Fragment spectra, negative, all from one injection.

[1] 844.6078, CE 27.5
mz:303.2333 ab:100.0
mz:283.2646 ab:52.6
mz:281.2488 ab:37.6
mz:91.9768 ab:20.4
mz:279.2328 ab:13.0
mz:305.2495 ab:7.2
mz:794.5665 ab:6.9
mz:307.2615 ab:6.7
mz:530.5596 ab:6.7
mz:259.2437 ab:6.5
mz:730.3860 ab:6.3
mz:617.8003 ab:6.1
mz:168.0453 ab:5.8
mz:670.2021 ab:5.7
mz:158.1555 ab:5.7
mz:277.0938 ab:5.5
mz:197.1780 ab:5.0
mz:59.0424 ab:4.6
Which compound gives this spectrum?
C46H87NO10P-; most likely C45H86NO8P as [M+HCOO]-. No structure assigned. Class: Glycerophospholipids. The spectrum may be mixed. Elutes at 10.8 min.
Assigned peaks: 305.2495 = C20H33O2-; 303.2333 = C20H31O2-; 283.2646 = C18H35O2-; 281.2488 = C18H33O2-; 279.2328 = C18H31O2-; 259.2437 = C19H31-; 168.0453 = C11H6NO-; 158.1555 = C9H20NO-

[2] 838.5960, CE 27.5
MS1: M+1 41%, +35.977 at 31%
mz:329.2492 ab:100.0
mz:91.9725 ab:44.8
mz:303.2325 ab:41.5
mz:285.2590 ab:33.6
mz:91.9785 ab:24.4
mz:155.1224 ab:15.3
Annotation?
A weak lead: PC O-38:5, C46H84NO7P, [M+HCOO]-. Elutes at 10.8 min.
Assigned peaks: 329.2492 = C22H33O2-; 303.2325 = C20H31O2-; 285.2590 = C21H33-

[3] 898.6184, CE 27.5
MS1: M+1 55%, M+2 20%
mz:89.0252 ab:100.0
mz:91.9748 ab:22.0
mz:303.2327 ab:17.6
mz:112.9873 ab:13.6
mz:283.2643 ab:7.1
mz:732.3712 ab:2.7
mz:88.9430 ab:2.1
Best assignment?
Tentative composition C49H89NO11P-. Another ion of the same compound would help confirm this. Elutes at 10.8 min.
Assigned peaks: 303.2327 = C20H31O2-; 283.2643 = C18H35O2-; 112.9873 = C4HO4-; 89.0252 = C3H5O3-

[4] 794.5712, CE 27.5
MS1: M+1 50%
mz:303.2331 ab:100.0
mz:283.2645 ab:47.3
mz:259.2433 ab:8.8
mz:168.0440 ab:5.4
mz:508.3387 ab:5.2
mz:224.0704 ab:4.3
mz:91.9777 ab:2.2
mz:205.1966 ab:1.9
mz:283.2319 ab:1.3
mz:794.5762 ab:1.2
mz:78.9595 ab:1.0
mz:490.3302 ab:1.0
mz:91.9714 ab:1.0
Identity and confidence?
C45H81NO8P-; most likely C45H82NO8P as [M-H]-. No structure assigned. Class: Glycerophospholipids. Elutes at 10.9 min.
Assigned peaks: 794.5762 = C45H81NO8P- precursor; 508.3387 = C25H51NO7P-; 303.2331 = C20H31O2-; 283.2645 = C18H35O2-; 259.2433 = C19H31-; 224.0704 = C7H15NO5P-; 168.0440 = C4H11NO4P-
Chance of each structure for C45H82NO8P [M-H]-: PE-NMe2(18:0/20:4(5Z,8Z,11Z,14Z)), CCCCCC=CCC=CCC=CCC=CCCCC(=O)OC(COC(=O)CCCCCCCCCCCCCCCCC)COP(=O)(O)OCCN(C)C (0.30); PE-NMe2(20:4(8Z,11Z,14Z,17Z)/18:0), CCC=CCC=CCC=CCC=CCCCCCCC(=O)OCC(COP(=O)(O)OCCN(C)C)OC(=O)CCCCCCCCCCCCCCCCC (0.10); something else (0.60)

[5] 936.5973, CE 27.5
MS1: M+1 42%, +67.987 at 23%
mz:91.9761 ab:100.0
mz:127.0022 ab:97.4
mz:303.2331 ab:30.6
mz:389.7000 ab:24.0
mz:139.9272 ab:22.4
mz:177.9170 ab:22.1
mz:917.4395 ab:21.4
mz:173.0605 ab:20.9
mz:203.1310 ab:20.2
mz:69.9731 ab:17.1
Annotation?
A weak lead: PS 44:6, C50H86NO10P, [M+HCOO]-. Elutes at 10.9 min.

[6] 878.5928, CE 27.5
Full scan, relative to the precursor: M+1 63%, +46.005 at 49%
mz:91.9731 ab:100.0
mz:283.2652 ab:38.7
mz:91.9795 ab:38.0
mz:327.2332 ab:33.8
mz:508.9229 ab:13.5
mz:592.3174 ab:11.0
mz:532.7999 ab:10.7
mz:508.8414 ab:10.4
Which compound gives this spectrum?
Tentative composition C49H85NO10P-. Much of the strong signal is not assigned to this ion. Elutes at 11.1 min.

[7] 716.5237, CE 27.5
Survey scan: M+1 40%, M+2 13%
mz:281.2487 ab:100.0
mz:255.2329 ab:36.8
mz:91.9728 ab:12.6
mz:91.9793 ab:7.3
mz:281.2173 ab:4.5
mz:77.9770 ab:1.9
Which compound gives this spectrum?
C39H75NO8P-; most likely C39H76NO8P as [M-H]-. No structure assigned. Class: Glycerophospholipids. Elutes at 11.1 min.
Assigned peaks: 281.2487 = C18H33O2-; 255.2329 = C16H31O2-

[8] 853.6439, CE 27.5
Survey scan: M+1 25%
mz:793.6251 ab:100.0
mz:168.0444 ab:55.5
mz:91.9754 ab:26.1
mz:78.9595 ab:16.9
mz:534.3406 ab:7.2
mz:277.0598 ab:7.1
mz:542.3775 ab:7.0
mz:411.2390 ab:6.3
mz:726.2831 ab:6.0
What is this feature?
Probably SM 42:4;O2, C47H89N2O6P, as [M+HCOO]-. Elutes at 11.2 min.
Assigned peaks: 793.6251 = C46H86N2O6P-; 277.0598 = C9H14N2O6P-; 168.0444 = C4H11NO4P-; 78.9595 = O3P-

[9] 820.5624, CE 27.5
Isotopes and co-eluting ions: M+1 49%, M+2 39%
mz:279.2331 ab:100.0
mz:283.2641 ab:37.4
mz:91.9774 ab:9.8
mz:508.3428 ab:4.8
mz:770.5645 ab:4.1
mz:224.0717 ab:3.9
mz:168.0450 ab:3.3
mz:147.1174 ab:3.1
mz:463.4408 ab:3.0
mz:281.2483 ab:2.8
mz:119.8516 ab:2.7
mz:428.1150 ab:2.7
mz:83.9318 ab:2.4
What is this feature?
A weak lead: PC 36:2, C44H84NO8P, [M+Cl]-. Elutes at 11.2 min.
Assigned peaks: 283.2641 = C18H35O2-; 279.2331 = C18H31O2-

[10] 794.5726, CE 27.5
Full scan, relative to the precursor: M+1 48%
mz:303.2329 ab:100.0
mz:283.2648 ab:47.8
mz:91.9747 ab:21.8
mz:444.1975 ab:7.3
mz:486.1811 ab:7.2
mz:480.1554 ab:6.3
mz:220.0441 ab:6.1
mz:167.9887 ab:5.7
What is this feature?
C45H81NO8P-; most likely C45H82NO8P as [M-H]-. No structure assigned. Class: Glycerophospholipids. Elutes at 11.2 min.
Assigned peaks: 303.2329 = C20H31O2-; 283.2648 = C18H35O2-
Chance of each structure for C45H82NO8P [M-H]-: PE-NMe2(18:0/20:4(5Z,8Z,11Z,14Z)), CCCCCC=CCC=CCC=CCC=CCCCC(=O)OC(COC(=O)CCCCCCCCCCCCCCCCC)COP(=O)(O)OCCN(C)C (0.30); PE-NMe2(20:4(8Z,11Z,14Z,17Z)/18:0), CCC=CCC=CCC=CCC=CCCCCCCC(=O)OCC(COP(=O)(O)OCCN(C)C)OC(=O)CCCCCCCCCCCCCCCCC (0.10); something else (0.60)

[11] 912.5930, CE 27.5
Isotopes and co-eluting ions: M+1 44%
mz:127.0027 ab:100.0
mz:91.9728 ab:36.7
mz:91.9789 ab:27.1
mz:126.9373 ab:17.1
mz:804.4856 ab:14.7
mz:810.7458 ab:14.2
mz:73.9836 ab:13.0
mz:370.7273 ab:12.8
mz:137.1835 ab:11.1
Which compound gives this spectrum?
Tentative composition C47H88NNaO12P-. Another ion of the same compound would help confirm this. Elutes at 11.2 min.
Assigned peaks: 127.0027 = C3H4NaO4-

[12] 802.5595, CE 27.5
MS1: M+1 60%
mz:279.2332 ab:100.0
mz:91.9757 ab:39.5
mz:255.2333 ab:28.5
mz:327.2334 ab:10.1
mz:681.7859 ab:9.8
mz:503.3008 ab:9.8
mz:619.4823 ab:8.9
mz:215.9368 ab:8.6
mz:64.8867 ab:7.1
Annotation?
C43H81NO10P-; most likely C42H80NO8P as [M+HCOO]-. No structure assigned. Elutes at 11.3 min.
Assigned peaks: 503.3008 = C22H48O10P-; 279.2332 = C18H31O2-; 255.2333 = C16H31O2-

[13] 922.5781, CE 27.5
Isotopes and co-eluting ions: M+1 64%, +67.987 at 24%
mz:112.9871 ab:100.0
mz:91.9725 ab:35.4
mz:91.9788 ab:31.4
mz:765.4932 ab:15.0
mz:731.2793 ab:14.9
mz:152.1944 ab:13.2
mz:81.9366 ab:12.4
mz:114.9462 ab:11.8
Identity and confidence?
Tentative composition C48H86NNaO12P-. Another ion of the same compound would help confirm this. Elutes at 11.4 min.
Assigned peaks: 112.9871 = C2H2NaO4-

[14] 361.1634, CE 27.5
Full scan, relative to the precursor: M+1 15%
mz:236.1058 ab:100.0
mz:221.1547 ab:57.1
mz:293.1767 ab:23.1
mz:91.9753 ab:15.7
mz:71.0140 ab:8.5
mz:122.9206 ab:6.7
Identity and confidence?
Candidate ion formulas, none certain: C20H25O6- (score 0.44, explains 92%). Small ions: 71.0140 C3H3O2-. Elutes at 11.5 min.

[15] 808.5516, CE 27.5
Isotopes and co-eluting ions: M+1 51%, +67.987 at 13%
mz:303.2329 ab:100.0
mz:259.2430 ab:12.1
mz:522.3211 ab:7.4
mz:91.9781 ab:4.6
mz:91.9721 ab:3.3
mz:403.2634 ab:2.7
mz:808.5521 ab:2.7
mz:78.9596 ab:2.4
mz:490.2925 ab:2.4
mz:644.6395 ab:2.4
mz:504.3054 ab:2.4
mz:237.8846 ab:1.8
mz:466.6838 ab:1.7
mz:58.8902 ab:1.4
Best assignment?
C45H79NO9P-; most likely C45H80NO9P as [M-H]-. No structure assigned. Class: Glycerophospholipids. Elutes at 11.5 min.
Assigned peaks: 808.5521 = C45H79NO9P- precursor; 522.3211 = C25H49NO8P-; 303.2329 = C20H31O2-; 259.2430 = C19H31-
Chance of each structure for C45H80NO9P [M-H]-: CCCCCC=CCC=CCC=CCC=CCCCC(=O)OC(COC(C)=O)COP(=O)(O)OCCNC(=O)CCCCCCCCCCCCCCCCC (0.19); CCCCCC=CCC=CCC=CCC=CCCCC(=O)OCC(COP(=O)(O)OCCNC(=O)CCCCCCCCCCCCCCCCC)OC(C)=O (0.12); CCCCCC=CCC=CCC=CCC=CCCCC(=O)OCC(COP(=O)(O)OCCNC(=O)CCCCCCC)OC(=O)CCCCCCCCCCC (0.03); CCCCCC=CCC=CCC=CCC=CCCCC(=O)OCC(COP(=O)(O)OCCNC(=O)CCCCC)OC(=O)CCCCCCCCCCCCC (0.03); something else (0.63)

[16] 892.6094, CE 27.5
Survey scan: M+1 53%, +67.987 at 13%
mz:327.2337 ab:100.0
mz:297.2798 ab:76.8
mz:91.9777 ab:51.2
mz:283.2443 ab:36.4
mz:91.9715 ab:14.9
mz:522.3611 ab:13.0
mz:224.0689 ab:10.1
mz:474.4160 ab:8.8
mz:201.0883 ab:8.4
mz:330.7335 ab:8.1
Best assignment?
Tentative composition C50H87NO10P-. Elutes at 11.5 min.
Assigned peaks: 474.4160 = C27H56NO5-; 297.2798 = C19H37O2-; 283.2443 = C21H31-; 224.0689 = C7H15NO5P-

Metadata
Organism or sample type: Mus musculus
Acquired on: Thermo Q Exactive Orbitrap
Material: blood plasma
Treatment: vehicle
Medium: control diet
This injection: sample source: Plasma; diet: ctrl; chromatography: Reversed phase; Thermo Acclaim C30 (150 x 2.1mm,3um)
Title: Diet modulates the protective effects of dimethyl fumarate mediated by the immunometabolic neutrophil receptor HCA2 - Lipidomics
